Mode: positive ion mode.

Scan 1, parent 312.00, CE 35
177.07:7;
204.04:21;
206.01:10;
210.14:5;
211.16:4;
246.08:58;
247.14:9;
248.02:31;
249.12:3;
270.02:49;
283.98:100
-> Likely inorganic or metal-containing ion. A better scan would help confirm this. Confidence 0.78. tR 16 s.

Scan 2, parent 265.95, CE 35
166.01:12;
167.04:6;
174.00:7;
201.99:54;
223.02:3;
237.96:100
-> Likely inorganic or metal-containing ion. A better scan would help confirm this. Confidence 0.78. tR 16 s.

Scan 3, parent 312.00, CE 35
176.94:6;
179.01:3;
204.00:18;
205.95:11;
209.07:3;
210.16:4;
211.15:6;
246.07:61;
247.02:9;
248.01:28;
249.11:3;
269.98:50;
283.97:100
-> Likely inorganic or metal-containing ion. A better scan would help confirm this. Confidence 0.78. tR 17 s.

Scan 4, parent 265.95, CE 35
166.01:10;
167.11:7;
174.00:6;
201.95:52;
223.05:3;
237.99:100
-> Likely inorganic or metal-containing ion. A better scan would help confirm this. Confidence 0.78. tR 18 s.

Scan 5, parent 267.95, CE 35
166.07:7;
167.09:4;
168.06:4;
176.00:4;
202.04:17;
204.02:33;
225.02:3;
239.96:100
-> Likely inorganic or metal-containing ion. A better scan would help confirm this. Confidence 0.78. tR 18 s.

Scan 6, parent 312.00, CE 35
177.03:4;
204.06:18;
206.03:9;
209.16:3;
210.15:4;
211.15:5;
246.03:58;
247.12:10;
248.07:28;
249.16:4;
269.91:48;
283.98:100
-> Likely inorganic or metal-containing ion. Confidence 0.80. tR 19 s.

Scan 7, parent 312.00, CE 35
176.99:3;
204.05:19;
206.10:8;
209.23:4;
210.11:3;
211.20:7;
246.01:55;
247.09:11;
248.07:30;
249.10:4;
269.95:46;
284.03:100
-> Likely inorganic or metal-containing ion. A better scan would help confirm this. Confidence 0.78. tR 21 s.

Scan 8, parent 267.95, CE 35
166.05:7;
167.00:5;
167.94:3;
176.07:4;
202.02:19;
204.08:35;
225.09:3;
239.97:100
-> Likely inorganic or metal-containing ion. A better scan would help confirm this. Confidence 0.78. tR 21 s.

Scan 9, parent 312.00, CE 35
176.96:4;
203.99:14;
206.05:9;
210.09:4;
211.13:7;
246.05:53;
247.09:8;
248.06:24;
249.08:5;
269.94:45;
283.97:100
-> Likely inorganic or metal-containing ion. A better scan would help confirm this. Confidence 0.78. tR 22 s.

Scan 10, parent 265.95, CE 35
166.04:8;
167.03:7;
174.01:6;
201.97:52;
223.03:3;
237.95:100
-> Likely inorganic or metal-containing ion. Confidence 0.80. tR 23 s.

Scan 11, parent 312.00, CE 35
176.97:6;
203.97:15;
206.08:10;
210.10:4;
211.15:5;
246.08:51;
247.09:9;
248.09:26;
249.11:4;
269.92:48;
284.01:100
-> Likely inorganic or metal-containing ion. A better scan would help confirm this. Confidence 0.78. tR 24 s.

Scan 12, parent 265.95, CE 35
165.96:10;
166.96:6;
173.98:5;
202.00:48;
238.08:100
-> Likely inorganic or metal-containing ion. A better scan would help confirm this. Confidence 0.78. tR 24 s.

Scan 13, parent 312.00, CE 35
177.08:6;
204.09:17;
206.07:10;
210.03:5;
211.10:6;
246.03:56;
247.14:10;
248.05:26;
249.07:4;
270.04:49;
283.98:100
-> Likely inorganic or metal-containing ion. A better scan would help confirm this. Confidence 0.78. tR 26 s.

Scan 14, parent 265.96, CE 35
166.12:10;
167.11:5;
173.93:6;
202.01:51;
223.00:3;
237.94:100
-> Likely inorganic or metal-containing ion. A better scan would help confirm this. Confidence 0.78. tR 26 s.

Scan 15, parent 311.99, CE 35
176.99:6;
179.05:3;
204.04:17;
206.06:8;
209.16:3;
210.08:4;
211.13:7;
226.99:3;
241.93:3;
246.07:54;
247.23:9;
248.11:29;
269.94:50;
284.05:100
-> Likely inorganic or metal-containing ion. A better scan would help confirm this. Confidence 0.78. tR 27 s.

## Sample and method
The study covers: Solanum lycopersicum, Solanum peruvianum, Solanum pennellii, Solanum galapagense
Acquired on: LTQ-FT (Thermo Fisher Scientific)
Sample: cultivar: LA1408; tissue: fruit; organism: Solanum galapagense
Study: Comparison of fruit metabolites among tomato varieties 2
